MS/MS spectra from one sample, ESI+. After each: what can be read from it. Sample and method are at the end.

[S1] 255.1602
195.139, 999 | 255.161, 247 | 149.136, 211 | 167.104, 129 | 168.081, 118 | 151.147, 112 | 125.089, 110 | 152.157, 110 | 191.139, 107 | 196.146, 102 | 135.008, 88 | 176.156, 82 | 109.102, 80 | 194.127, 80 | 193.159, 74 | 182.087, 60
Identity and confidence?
Tentative composition C12H24NaO4+. A better scan would help confirm this. tR 3.6 min.
Fragment ions: 109.102 = C8H13+ (C4H11NaO4 lost) | 167.104 = C8H16NaO2+ (C4H8O2 lost) | 193.159 = C11H22NaO+ (CH2O3 lost) | 195.139 = C12H19O2+ (H5NaO2 lost)

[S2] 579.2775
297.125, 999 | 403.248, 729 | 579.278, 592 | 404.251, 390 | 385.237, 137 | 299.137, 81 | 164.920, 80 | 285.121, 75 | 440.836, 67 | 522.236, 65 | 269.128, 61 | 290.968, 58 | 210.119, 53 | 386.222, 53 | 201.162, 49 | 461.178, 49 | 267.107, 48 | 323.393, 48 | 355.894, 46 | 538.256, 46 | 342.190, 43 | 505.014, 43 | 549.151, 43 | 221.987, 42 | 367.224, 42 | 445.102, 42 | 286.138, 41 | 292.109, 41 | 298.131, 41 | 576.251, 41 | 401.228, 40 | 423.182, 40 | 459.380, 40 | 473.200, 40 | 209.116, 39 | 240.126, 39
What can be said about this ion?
Tentative composition C28H44NaO11+. A better scan would help confirm this. tR 3.7 min.
Fragment ions: 267.107 = C10H19O8+ | 285.121 = C10H21O9+ | 299.137 = C11H23O9+ | 367.224 = C22H32NaO3+ | 403.248 = C22H36NaO5+ (C6H8O6 lost) | 461.178 = C22H30NaO9+ (C6H14O2 lost) | 579.278 = C28H44NaO11+ precursor

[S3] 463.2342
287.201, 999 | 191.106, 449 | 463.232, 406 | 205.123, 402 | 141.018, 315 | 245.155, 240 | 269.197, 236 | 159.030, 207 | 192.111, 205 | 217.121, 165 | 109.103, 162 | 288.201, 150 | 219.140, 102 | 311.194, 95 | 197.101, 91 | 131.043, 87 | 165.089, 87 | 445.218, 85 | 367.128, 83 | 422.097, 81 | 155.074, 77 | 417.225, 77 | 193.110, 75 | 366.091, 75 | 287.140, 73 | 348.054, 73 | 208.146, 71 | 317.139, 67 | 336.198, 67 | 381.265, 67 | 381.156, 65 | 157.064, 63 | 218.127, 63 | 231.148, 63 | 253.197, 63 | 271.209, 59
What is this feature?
Tentative composition C25H35O8+. tR 3.8 min.
Fragment ions: 141.018 = C6H5O4+ | 157.064 = C11H9O+ | 159.030 = C6H7O5+ | 191.106 = C12H15O2+ | 197.101 = C7H17O6+ | 205.123 = C13H17O2+ | 217.121 = C14H17O2+ | 219.140 = C14H19O2+ | 245.155 = C16H21O2+ | 253.197 = C19H25+ | 271.209 = C19H27O+ (C6H8O7 lost) | 287.201 = C19H27O2+ (C6H8O6 lost) | 317.139 = C18H21O5+ (C7H14O3 lost) | 381.156 = C19H25O8+ (C6H10 lost) | 417.225 = C24H33O6+ (CH2O2 lost) | 463.232 = C25H35O8+ precursor
Ranked candidates for C25H34O8 [M+H]+: 0.14 CC12CCC3C(CC=C4C=C(OC5OC(C(=O)O)C(O)C(O)C5O)CCC43C)C1CCC2=O | 0.86 other

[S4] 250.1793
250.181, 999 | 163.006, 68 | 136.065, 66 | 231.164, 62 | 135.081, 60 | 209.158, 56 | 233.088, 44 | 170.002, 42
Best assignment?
Tentative composition C15H24NO2+. A better scan would help confirm this. tR 3.6 min.

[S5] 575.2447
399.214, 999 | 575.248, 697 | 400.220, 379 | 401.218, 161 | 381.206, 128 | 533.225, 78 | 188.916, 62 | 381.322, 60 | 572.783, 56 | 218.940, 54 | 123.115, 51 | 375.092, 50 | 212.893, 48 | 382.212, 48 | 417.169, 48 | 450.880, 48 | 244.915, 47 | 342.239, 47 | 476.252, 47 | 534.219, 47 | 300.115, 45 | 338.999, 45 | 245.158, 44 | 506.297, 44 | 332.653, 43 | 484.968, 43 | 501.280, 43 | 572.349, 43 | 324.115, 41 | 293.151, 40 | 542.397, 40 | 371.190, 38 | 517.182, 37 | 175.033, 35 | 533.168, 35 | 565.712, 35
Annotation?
Tentative composition C28H40NaO11+. A better scan would help confirm this. tR 3.4 min.
Fragment ions: 218.940 = C3NaO10+ | 399.214 = C22H32NaO5+ (C6H8O6 lost) | 417.169 = C26H25O5+ (C2H15NaO6 lost) | 575.248 = C28H40NaO11+ precursor

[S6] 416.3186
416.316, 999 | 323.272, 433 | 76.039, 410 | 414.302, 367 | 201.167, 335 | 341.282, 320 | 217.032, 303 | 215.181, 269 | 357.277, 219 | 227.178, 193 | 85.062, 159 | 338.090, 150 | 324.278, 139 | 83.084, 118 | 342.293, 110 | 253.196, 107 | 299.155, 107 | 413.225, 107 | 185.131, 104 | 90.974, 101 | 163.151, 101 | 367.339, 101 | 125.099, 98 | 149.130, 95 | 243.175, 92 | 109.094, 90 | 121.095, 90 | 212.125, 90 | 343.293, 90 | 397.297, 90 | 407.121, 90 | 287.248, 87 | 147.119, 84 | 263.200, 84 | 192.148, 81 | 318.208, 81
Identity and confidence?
[M+H-H2O]+ of C26H43NO4; a weak lead is Glycolithocholic acid, CC(CCC(=O)NCC(=O)O)C1CCC2C3CCC4CC(O)CCC4(C)C3CCC12C or something close to it. tR 3.7 min.

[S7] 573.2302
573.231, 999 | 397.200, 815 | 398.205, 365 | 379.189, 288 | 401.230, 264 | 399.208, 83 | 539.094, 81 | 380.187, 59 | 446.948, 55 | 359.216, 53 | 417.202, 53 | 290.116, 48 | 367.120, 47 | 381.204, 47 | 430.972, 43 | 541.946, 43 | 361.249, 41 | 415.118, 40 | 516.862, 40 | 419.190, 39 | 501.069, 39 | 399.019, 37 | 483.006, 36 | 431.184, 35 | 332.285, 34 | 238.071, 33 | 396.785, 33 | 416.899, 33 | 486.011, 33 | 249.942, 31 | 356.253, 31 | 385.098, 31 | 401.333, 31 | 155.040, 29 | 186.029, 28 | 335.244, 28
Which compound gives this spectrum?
Tentative composition C28H38NaO11+. A better scan would help confirm this. tR 3.5 min.
Fragment ions: 361.249 = C24H34NaO+ | 367.120 = C12H24NaO11+ | 381.204 = C22H30NaO4+ (C6H8O7 lost) | 397.200 = C22H30NaO5+ (C6H8O6 lost) | 417.202 = C25H30NaO4+ (C3H8O7 lost) | 573.231 = C28H38NaO11+ precursor

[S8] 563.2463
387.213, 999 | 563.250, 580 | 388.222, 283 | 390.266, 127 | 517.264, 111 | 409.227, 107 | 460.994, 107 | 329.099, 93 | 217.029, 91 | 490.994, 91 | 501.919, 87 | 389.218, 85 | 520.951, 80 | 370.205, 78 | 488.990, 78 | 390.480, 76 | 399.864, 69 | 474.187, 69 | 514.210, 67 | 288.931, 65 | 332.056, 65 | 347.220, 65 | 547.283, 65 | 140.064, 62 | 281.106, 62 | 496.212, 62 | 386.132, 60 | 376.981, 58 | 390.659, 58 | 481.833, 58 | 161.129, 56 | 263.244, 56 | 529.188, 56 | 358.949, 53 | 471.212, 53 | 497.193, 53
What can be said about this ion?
The ion is C27H40NaO11+. A better scan would help confirm this. tR 3.5 min.
Fragment ions: 329.099 = C16H18NaO6+ | 387.213 = C21H32NaO5+ (C6H8O6 lost) | 409.227 = C22H33O7+ (C5H7NaO4 lost) | 563.250 = C27H40NaO11+ precursor

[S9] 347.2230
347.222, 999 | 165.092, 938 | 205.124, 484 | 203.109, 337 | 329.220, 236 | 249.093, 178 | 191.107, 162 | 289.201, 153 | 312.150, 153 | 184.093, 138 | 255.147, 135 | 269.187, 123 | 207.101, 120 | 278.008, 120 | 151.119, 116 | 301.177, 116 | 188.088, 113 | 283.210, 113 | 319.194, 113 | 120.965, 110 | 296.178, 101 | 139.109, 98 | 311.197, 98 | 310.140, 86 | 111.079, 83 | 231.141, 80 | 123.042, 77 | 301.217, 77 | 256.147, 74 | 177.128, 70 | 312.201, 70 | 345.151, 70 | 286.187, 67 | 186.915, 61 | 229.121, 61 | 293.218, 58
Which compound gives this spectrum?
Likely formula C21H30O4 ([M+H]+, ion C21H31O4+). tR 3.5 min.

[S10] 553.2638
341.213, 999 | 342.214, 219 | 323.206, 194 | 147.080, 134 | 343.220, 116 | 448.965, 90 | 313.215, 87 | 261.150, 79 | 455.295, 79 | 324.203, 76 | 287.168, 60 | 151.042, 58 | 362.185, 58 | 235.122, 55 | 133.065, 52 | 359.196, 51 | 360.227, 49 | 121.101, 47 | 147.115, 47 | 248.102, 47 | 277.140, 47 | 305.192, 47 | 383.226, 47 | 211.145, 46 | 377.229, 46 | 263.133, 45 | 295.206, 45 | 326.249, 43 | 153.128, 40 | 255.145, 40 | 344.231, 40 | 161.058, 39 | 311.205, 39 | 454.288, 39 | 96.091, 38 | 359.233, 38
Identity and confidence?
Tentative composition C26H42NaO11+. tR 3.4 min.
Fragment ions: 133.065 = C9H9O+ | 153.128 = C10H17O+ | 255.145 = C10H23O7+ | 261.150 = C16H21O3+ | 277.140 = C14H22NaO4+ | 287.168 = C18H23O3+ | 323.206 = C15H31O7+ | 341.213 = C20H30NaO3+ | 377.229 = C20H34NaO5+ (C6H8O6 lost)

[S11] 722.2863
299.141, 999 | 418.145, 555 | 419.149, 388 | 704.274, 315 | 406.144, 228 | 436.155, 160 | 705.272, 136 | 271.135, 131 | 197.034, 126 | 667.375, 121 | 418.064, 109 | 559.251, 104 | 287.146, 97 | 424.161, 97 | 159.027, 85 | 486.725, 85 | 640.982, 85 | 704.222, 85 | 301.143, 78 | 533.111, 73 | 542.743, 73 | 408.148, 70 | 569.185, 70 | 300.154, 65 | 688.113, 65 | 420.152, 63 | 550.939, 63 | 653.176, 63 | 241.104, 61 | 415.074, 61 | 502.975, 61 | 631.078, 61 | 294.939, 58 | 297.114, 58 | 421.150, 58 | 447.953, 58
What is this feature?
Mass differences fit H2O to 704.274. Formula: undetermined. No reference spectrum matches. tR 3.8 min.

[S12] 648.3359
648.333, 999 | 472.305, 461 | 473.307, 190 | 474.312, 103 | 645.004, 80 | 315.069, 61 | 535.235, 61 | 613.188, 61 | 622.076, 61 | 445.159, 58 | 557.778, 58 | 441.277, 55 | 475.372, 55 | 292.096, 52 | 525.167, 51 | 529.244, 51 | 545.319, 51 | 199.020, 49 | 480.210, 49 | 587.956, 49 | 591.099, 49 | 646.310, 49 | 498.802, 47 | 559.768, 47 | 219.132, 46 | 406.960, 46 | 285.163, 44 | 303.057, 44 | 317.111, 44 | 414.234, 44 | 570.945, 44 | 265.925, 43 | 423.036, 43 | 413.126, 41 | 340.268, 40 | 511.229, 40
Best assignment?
Tentative composition C32H51NNaO11+. A better scan would help confirm this. tR 3.4 min.
Fragment ions: 414.234 = C17H36NO10+ | 472.305 = C26H43NNaO5+ (C6H8O6 lost) | 648.333 = C32H51NNaO11+ precursor

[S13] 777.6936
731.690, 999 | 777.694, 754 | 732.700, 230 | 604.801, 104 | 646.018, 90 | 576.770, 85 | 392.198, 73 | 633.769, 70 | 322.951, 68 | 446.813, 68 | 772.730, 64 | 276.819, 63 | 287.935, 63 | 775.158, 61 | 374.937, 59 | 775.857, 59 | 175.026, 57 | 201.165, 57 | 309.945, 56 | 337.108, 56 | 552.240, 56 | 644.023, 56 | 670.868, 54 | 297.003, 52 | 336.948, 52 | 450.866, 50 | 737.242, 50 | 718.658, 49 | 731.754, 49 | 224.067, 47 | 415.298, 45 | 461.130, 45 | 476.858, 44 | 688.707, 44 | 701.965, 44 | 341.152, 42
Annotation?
Tentative composition C47H94NaO6+. A better scan would help confirm this. tR 3.4 min.
Fragment ions: 201.165 = C15H21+ | 731.690 = C46H92NaO4+ (CH2O2 lost) | 777.694 = C47H94NaO6+ precursor

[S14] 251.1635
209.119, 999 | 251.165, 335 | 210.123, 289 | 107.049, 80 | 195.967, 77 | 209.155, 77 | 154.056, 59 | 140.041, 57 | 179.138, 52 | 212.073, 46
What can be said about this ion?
Tentative composition C15H23O3+. A better scan would help confirm this. tR 3.8 min.
Fragment ions: 107.049 = C7H7O+ (C8H16O2 lost) | 209.119 = C12H17O3+ (C3H6 lost) | 209.155 = C13H21O2+ (C2H2O lost) | 251.165 = C15H23O3+ precursor

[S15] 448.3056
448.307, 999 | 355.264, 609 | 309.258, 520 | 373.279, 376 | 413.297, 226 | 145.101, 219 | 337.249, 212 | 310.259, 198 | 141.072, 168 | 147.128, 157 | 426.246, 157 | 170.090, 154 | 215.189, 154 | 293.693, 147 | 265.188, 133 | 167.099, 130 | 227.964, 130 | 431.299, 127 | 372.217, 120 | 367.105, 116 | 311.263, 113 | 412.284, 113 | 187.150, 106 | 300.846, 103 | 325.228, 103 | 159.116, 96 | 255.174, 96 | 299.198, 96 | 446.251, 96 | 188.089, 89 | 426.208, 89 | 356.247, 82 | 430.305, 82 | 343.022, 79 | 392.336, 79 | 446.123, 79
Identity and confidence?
Tentative composition C26H42NO5+. tR 3.6 min.

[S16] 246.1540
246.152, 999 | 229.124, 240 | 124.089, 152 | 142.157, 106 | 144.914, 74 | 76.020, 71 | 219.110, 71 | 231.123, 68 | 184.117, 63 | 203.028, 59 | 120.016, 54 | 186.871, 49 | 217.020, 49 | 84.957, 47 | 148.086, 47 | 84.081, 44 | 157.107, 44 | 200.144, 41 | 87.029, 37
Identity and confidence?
The ion is C12H24NO2S+. A better scan would help confirm this. tR 3.4 min.

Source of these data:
Organism: Homo sapiens
MS platform: maXis
Preparation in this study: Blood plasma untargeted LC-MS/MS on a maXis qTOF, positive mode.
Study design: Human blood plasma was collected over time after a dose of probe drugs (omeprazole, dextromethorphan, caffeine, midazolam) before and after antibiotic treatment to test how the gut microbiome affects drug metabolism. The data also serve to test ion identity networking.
Material: blood plasma
Treatment: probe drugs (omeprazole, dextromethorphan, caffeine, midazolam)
Method: LC-MS/MS positive mode maXis
Clinical group: after antibiotics
Time: 120 min after dosing
Data set: INN - Drug Metabolism Blood
Repository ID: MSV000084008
